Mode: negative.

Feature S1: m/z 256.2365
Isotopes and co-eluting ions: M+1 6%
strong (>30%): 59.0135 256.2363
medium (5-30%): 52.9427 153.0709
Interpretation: Ion C16H31O2-, likely [M-H]- of C16H32O2; structure open. The selected precursor is its M+1 isotope peak. tR 476 s. CE 35.

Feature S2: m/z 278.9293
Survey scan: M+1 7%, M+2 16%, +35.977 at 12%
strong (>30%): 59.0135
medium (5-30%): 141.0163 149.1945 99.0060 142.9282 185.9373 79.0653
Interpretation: Likely salt cluster ion: C4H6O8ClNaK-. tR 476 s. CE 35.

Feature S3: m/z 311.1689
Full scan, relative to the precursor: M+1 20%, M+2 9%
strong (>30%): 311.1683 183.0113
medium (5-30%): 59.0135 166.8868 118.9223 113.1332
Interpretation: Ion C17H27O3S-, likely [M-H]- of C17H28O3S; structure open. A better scan would help confirm this. tR 476 s. CE 35.
Fragment ions: m/z 311.1683 C17H27O3S- precursor; m/z 183.0113 C8H7O3S-; m/z 113.1332 C8H17-; m/z 59.0135 C2H3O2-
Chance of each structure for C17H28O3S [M-H]-: 4-undecan-3-ylbenzenesulfonic acid, CCCCCCCCC(CC)c1ccc(S(=O)(=O)O)cc1: 0.05; C11-LAS, CCCCCCC(CCCC)c1ccc(S(=O)(=O)O)cc1: 0.05; 4-undecan-4-ylbenzenesulfonic acid, CCCCCCCC(CCC)c1ccc(S(=O)(=O)O)cc1 (in silico): 0.03; 4-undecylbenzenesulfonic acid, CCCCCCCCCCCc1ccc(S(=O)(=O)O)cc1: 0.03; none of these: 0.84

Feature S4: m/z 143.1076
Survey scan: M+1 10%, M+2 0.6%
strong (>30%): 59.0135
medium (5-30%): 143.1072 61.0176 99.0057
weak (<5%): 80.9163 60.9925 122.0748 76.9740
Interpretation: Ion C8H15O2-, likely [M-H]- of C8H16O2; structure open. A better scan would help confirm this. tR 477 s. CE 35.
Fragment ions: m/z 143.1072 C8H15O2- precursor; m/z 59.0135 C2H3O2- (C6H12 lost)
Chance of each structure for C8H16O2 [M-H]-: octanoate, CCCCCCCC(=O)O: 0.27; Hexyl acetate, CCCCCCOC(C)=O: 0.03; none of these: 0.70

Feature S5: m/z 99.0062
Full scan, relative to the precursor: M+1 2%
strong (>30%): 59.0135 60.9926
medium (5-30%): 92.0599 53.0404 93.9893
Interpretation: Likely salt cluster ion: C2H4O3Na-. A better scan would help confirm this. tR 477 s. CE 35.

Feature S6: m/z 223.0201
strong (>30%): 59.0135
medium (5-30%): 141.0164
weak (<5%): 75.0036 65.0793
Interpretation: Likely salt cluster ion: C6H9O6Na2-. A better scan would help confirm this. tR 477 s. CE 35.

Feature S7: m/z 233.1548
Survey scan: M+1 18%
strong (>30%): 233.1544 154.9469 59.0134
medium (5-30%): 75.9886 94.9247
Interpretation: Tentative composition C15H21O2-. A better scan would help confirm this. tR 478 s. CE 35.

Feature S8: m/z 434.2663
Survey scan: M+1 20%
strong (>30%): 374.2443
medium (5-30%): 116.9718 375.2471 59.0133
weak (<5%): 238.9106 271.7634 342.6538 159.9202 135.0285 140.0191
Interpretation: Losses from the precursor: C2H4O2 to 374.2443. Formula candidates: C23H36N3O5- (score 0.31, explains 50%). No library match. tR 478 s. CE 35.

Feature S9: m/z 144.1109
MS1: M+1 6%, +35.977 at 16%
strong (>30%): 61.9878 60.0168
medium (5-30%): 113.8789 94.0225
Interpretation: Tentative composition C8H15O2-. The selected precursor is its M+1 isotope peak. tR 478 s. CE 35.

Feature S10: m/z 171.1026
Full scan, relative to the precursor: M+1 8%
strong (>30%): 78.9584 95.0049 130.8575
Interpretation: Tentative composition C9H15O3-. Some main peaks are unassigned, so the spectrum may be mixed. tR 478 s. CE 35.

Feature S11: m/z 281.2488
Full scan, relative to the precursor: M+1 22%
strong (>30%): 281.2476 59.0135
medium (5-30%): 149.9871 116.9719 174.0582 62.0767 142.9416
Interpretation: Tentative composition C18H33O2-. A better scan would help confirm this. tR 478 s. CE 35.
Fragment ions: m/z 281.2476 C18H33O2- precursor; m/z 59.0135 C2H3O2-
Chance of each structure for C18H34O2 [M-H]-: 11E-Hexadecenyl acetate, CCCCC=CCCCCCCCCCCOC(C)=O: 0.07; 7-Hexadecenyl acetate, CCCCCCCCC=CCCCCCCOC(C)=O: 0.05; 9E-hexadecenyl acetate, CCCCCCC=CCCCCCCCCOC(C)=O: 0.03; none of these: 0.85

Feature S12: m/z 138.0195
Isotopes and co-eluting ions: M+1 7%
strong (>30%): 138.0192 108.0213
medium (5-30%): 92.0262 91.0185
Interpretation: Ion C6H4NO3-, likely [M-H]- of C6H5NO3; structure open. tR 479 s. CE 35.

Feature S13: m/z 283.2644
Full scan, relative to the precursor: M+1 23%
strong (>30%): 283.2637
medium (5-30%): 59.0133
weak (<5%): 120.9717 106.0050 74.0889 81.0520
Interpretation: Tentative composition C18H35O2-. tR 479 s. CE 35.

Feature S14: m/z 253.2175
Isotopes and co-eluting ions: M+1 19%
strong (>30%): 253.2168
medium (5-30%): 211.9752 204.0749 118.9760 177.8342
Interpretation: Tentative composition C16H29O2-. A better scan would help confirm this. tR 479 s. CE 35.

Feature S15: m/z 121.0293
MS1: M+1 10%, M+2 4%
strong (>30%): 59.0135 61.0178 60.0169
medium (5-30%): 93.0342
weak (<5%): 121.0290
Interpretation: Ion C7H5O2-, likely [M-H]- of C7H6O2; structure open. tR 480 s. CE 35.

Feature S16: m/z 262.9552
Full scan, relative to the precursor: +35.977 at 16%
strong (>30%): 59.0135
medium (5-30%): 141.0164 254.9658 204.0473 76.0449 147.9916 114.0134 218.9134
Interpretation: Likely salt cluster ion: C4H4O6ClF3Na-. A better scan would help confirm this. tR 480 s. CE 35.

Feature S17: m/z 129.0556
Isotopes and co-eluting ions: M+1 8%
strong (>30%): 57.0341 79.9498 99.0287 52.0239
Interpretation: Tentative composition C6H9O3-. A better scan would help confirm this. Some main peaks are unassigned, so the spectrum may be mixed. tR 480 s. CE 35.

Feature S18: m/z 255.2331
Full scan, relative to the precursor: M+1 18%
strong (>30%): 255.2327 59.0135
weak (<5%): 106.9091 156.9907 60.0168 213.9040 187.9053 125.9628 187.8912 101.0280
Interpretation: Ion C16H31O2-, likely [M-H]- of C16H32O2; structure open. A better scan would help confirm this. tR 481 s. CE 35.
Fragment ions: m/z 255.2327 C16H31O2- precursor; m/z 59.0135 C2H3O2-
Chance of each structure for C16H32O2 [M-H]-: Tetradecyl acetate, CCCCCCCCCCCCCCOC(C)=O: 0.12; tetradecan-2-yl acetate, CCCCCCCCCCCCC(C)OC(C)=O: 0.03; none of these: 0.85

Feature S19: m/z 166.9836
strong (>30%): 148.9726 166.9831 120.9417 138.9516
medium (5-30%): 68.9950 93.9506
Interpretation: Likely inorganic or metal-containing ion. tR 481 s. CE 35.

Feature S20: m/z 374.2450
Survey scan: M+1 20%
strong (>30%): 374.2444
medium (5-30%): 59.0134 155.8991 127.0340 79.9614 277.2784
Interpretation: Tentative composition C21H32N3O3-. This ion alone may not settle the call. tR 481 s. CE 35.

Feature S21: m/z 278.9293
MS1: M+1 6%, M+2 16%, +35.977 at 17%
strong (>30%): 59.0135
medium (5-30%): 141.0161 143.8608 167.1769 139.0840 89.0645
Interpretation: Likely salt cluster ion: C4H6O8ClNaK-. A better scan would help confirm this. tR 481 s. CE 35.

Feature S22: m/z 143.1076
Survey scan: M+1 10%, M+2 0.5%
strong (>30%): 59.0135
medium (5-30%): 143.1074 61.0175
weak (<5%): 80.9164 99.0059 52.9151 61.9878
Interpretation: Ion C8H15O2-, likely [M-H]- of C8H16O2; structure open. tR 482 s. CE 35.
Fragment ions: m/z 143.1074 C8H15O2- precursor; m/z 59.0135 C2H3O2- (C6H12 lost)
Chance of each structure for C8H16O2 [M-H]-: octanoate, CCCCCCCC(=O)O: 0.27; Hexyl acetate, CCCCCCOC(C)=O: 0.06; none of these: 0.67

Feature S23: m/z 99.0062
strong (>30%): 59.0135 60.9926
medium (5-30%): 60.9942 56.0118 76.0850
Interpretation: Likely salt cluster ion: C2H4O3Na-. A better scan would help confirm this. tR 483 s. CE 35.

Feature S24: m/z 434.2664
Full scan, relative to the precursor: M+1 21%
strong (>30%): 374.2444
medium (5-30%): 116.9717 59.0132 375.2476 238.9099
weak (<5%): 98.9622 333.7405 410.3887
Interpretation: Losses from the precursor: C2H4O2 to 374.2444. Formula candidates: C23H36N3O5- (score 0.37, explains 48%). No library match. tR 483 s. CE 35.

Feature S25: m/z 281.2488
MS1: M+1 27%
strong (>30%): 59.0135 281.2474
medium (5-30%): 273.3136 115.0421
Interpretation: Ion C18H33O2-, likely [M-H]- of C18H34O2; structure open. tR 483 s. CE 35.
Fragment ions: m/z 281.2474 C18H33O2- precursor; m/z 59.0135 C2H3O2-
Chance of each structure for C18H34O2 [M-H]-: 11E-Hexadecenyl acetate, CCCCC=CCCCCCCCCCCOC(C)=O: 0.09; 7-Hexadecenyl acetate, CCCCCCCCC=CCCCCCCOC(C)=O: 0.04; none of these: 0.87

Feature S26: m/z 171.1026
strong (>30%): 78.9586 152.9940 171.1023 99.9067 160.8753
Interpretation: Tentative composition C9H15O3-. Some main peaks are unassigned, so the spectrum may be mixed. The spectrum may be mixed. tR 483 s. CE 35.

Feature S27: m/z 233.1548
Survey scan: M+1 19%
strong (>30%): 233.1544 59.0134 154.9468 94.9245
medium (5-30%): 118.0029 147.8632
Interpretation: Tentative composition C15H21O2-. tR 483 s. CE 35.

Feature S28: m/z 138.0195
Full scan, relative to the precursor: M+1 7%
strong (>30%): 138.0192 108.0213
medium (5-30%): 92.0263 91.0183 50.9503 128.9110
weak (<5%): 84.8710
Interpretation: Ion C6H4NO3-, likely [M-H]- of C6H5NO3; structure open. tR 484 s. CE 35.

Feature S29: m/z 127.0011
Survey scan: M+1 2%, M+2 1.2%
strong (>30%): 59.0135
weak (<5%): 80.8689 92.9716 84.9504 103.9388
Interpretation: Tentative composition C3H4NaO4-. This ion alone may not settle the call. tR 484 s. CE 35.
Fragment ions: m/z 59.0135 C2H3O2- (CHNaO2 lost)

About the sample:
Sample origin: Vibrio cholerae
MS platform: Thermo Fusion Orbitrap
Sample: material: bacterial cells; method: hilic neg; strain: N16961 background; sample source: Bacterial origin; factor: mutanat
Dataset: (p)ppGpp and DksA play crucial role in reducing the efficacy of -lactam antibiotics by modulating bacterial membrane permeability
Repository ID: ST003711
